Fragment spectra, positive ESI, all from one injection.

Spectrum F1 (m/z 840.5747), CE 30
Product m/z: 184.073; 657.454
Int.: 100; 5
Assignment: Best ion formula, uncertain: C46H83NO10P+. A better scan would help confirm this. Estimated probability 0.79. The spectrum may be mixed. Retention time: 4.5 min.
Annotated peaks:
- 184.073 = C5H15NO4P+
Ranked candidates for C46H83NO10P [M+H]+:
- 3% CCCCCC=CCC1OC1CCCCCCCC(=O)OC(COC(=O)CCCCCCCCCCc1oc(CCC)c(C)c1C)COP(=O)(O)OCC[N+](C)(C)C
- 3% CCCCCC=CCC1OC1CCCCCCCC(=O)OC(COC(=O)CCCCCCCCc1oc(CCCCC)c(C)c1C)COP(=O)(O)OCC[N+](C)(C)C
- 3% CCCCCC=CCC1OC1CCCCCCCC(=O)OCC(COP(=O)(O)OCC[N+](C)(C)C)OC(=O)CCCCCCCCCCc1oc(CCC)c(C)c1C
- 91% not listed

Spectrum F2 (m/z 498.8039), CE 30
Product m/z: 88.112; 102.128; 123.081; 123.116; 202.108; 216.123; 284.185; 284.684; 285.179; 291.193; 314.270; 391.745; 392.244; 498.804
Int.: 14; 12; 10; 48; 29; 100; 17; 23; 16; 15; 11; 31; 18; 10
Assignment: Low-mass fragments fit 123.116 C9H15+, 123.081 C8H11O+, 102.128 C6H16N+, 88.112 C5H14N+. Formula: undetermined. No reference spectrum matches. The spectrum may be mixed. Retention time: 2.8 min.

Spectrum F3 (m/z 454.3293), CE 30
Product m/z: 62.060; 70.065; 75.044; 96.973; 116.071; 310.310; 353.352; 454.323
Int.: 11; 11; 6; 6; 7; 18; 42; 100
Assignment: Low-mass fragments fit 75.044 C3H7O2+, 70.065 C4H8N+, 62.060 C2H8NO+. Formula: undetermined. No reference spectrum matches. The spectrum may be mixed. Retention time: 4.1 min.

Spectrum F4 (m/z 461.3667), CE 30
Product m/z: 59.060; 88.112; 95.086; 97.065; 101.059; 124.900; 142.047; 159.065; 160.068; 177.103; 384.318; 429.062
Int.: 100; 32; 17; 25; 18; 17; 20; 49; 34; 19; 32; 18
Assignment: The ion is C25H50NO6+. What was isolated is the M+1 isotope of that ion. The spectrum may be mixed. Retention time: 6.3 min.

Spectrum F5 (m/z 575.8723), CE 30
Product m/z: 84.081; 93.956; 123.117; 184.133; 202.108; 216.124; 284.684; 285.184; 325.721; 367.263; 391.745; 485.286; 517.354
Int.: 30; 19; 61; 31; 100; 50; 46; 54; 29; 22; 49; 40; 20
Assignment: Low-mass fragments fit 123.117 C9H15+, 84.081 C5H10N+. Formula: undetermined. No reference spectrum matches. The spectrum may be mixed. Retention time: 5.4 min.

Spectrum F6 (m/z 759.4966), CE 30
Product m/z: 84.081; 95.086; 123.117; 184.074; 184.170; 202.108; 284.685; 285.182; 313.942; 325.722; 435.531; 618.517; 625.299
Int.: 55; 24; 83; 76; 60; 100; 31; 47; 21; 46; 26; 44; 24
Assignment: Low-mass fragments fit 123.117 C9H15+, 95.086 C7H11+, 84.081 C5H10N+. Formula: undetermined. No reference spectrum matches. Retention time: 7.0 min.

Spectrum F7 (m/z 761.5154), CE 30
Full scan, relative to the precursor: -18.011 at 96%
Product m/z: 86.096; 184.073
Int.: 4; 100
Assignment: Probably PS 34:2, C40H74NO10P, as [M+H]+. What was isolated is the M+1 isotope of that ion. Estimated probability 0.77. Retention time: 4.8 min.

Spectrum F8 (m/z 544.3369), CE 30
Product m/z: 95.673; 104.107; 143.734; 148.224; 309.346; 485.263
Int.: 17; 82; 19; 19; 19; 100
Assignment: Probably LPC 18:1, C26H52NO7P, as [M+Na]+. Estimated probability 0.84. The spectrum may be mixed. Retention time: 3.4 min.
Annotated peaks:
- 104.107 = C5H14NO+
- 485.263 = C23H43NaO7P+ loss of C3H9N

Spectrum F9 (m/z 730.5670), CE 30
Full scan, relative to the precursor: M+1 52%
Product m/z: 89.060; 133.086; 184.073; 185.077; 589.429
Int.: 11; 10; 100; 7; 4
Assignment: Low-mass fragments fit 133.086 C6H13O3+, 89.060 C4H9O2+. Formula: undetermined. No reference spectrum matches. Retention time: 4.2 min.

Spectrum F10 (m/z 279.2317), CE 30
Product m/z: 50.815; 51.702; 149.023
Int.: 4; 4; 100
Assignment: Best ion formula, uncertain: C18H31O2+. May be an in-source fragment. Much of the strong signal is not assigned to this ion. Retention time: 7.1 min.

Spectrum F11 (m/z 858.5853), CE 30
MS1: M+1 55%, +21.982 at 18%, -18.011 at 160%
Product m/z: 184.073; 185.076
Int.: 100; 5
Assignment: Best ion formula, uncertain: C46H85NO11P+. Likely class: Glycerophospholipids. Estimated probability 0.80. Retention time: 5.1 min.
Annotated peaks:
- 184.073 = C5H15NO4P+

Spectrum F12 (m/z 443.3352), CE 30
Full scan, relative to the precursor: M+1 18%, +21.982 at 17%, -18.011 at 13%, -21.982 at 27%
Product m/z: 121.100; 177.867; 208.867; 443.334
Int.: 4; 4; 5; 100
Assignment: Best ion formula, uncertain: C23H48NaO6+. Another ion of the same compound would help confirm this. Retention time: 3.8 min.

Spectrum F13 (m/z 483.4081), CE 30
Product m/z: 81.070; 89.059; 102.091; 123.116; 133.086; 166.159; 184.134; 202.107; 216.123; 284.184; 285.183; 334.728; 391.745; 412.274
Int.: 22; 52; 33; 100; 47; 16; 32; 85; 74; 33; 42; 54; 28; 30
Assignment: The ion is C25H56NO7+. Likely class: Organooxygen compounds. What was isolated is the M+1 isotope of that ion. Estimated probability 0.97. The spectrum may be mixed. Retention time: 3.7 min.

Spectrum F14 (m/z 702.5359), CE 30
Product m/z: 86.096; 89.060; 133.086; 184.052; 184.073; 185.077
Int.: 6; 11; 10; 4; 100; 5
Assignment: Low-mass fragments fit 133.086 C6H13O3+, 89.060 C4H9O2+, 86.096 C5H12N+. Formula: undetermined. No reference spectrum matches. The spectrum may be mixed. Retention time: 3.6 min.

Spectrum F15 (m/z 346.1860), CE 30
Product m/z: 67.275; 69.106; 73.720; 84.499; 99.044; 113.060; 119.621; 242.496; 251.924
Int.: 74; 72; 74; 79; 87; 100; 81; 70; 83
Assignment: Best ion formula, uncertain: C16H28NO7+. Much of the strong signal is not assigned to this ion. The spectrum may be mixed. Retention time: 3.0 min.

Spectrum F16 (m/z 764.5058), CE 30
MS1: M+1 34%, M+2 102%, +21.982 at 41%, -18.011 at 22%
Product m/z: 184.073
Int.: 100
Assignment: Best ion formula, uncertain: C39H75NO11P+. A better scan would help confirm this. Estimated probability 0.76. Retention time: 5.0 min.
Annotated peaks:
- 184.073 = C5H15NO4P+

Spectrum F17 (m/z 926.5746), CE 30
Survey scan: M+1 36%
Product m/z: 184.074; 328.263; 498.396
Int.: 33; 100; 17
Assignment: Best ion formula, uncertain: C49H85NO13P+. Estimated probability 0.56. Retention time: 6.1 min.
Annotated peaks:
- 184.074 = C5H15NO4P+
- 328.263 = C22H34NO+

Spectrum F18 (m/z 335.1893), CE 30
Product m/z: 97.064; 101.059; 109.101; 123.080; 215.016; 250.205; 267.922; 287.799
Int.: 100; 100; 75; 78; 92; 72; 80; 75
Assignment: Ion C15H28NO7+, likely [M+NH4]+ of C15H24O7; structure open. What was isolated is the M+1 isotope of that ion. Estimated probability 0.75. The spectrum may be mixed. Retention time: 2.2 min.

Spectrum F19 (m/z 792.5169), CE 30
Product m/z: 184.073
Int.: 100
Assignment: Tentatively the lipid PC 36:7;O (C44H74NO9P, [M+H]+). Estimated probability 0.67. The spectrum may be mixed. Retention time: 4.5 min.
Annotated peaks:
- 184.073 = C5H15NO4P+

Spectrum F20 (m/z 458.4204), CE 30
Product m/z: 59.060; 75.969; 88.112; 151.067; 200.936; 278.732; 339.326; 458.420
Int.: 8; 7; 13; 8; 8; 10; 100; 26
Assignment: Best ion formula, uncertain: C27H56NO4+. Estimated probability 0.51. The spectrum may be mixed. Retention time: 4.6 min.
Annotated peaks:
- 88.112 = C5H14N+
- 339.326 = C22H43O2+ loss of C5H13NO2
- 458.420 = precursor

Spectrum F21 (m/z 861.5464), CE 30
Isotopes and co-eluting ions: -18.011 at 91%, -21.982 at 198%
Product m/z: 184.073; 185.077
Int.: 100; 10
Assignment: Best ion formula, uncertain: C48H79NO10P+. What was isolated is the M+1 isotope of that ion. Estimated probability 0.71. Retention time: 5.2 min.

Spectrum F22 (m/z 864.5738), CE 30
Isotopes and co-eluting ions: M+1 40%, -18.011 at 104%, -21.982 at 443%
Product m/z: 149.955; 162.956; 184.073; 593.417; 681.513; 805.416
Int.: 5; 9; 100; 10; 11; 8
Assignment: Best ion formula, uncertain: C48H83NO10P+. A better scan would help confirm this. Estimated probability 0.70. Retention time: 6.5 min.
Annotated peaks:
- 184.073 = C5H15NO4P+

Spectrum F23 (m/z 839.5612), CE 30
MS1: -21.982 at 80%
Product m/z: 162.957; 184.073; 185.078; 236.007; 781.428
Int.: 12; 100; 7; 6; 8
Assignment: The ion is C46H81NO10P+. What was isolated is the M+1 isotope of that ion. Estimated probability 0.94. Retention time: 7.1 min.

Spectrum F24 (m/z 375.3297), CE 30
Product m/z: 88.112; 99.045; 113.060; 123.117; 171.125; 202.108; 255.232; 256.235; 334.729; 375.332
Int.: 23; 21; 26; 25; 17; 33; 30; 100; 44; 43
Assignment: The ion is C21H44NO4+. What was isolated is the M+1 isotope of that ion. The spectrum may be mixed. Retention time: 2.0 min.

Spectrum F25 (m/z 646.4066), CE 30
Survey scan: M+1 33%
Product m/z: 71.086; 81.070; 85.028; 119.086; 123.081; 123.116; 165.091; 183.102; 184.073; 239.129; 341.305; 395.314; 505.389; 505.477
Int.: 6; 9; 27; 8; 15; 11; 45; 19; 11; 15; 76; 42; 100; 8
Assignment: Best ion formula, uncertain: C33H61NO9P+. Estimated probability 0.77. Retention time: 4.5 min.
Annotated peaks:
- 71.086 = C5H11+
- 81.070 = C6H9+
- 85.028 = C4H5O2+
- 119.086 = C9H11+
- 123.081 = C8H11O+
- 123.116 = C9H15+
- 165.091 = C10H13O2+
- 183.102 = C10H15O3+
- 184.073 = C5H15NO4P+
- 341.305 = C21H41O3+
- 395.314 = C24H43O4+
- 505.389 = C31H53O5+ loss of C2H8NO4P

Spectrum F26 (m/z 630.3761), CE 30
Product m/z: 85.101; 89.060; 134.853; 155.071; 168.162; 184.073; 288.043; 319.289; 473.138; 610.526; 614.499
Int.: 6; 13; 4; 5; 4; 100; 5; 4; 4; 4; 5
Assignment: Low-mass fragments fit 89.060 C4H9O2+, 85.101 C6H13+. Formula: undetermined. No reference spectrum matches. The spectrum may be mixed. Retention time: 2.2 min.

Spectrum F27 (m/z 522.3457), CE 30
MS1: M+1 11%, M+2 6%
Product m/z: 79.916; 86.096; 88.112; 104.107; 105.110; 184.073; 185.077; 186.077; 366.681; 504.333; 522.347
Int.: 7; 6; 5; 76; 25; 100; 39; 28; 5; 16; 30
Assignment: Low-mass fragments fit 104.107 C5H14NO+, 86.096 C5H12N+. Formula: undetermined. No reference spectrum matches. Retention time: 2.4 min.

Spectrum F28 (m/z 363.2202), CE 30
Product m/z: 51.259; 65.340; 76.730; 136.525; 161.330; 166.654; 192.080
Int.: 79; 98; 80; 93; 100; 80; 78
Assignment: Best ion formula, uncertain: C17H32NO7+. What was isolated is the M+1 isotope of that ion. Retention time: 6.6 min.

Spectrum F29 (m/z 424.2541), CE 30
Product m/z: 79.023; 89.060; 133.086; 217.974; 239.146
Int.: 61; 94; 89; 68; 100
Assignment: Best ion formula, uncertain: C19H38NO9+. Another ion of the same compound would help confirm this. Much of the strong signal is not assigned to this ion. The spectrum may be mixed. Retention time: 3.0 min.

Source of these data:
Organism or sample type: Caenorhabditis elegans
MS platform: Thermo Orbitrap ID-X Tribrid
Genotype: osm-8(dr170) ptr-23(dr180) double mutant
Method: positive mode lipidomics, C18
Material: whole worms (day 1 adults)
Time: day 1 adult
Medium: NGM plates with OP50, 51 mM NaCl
Sample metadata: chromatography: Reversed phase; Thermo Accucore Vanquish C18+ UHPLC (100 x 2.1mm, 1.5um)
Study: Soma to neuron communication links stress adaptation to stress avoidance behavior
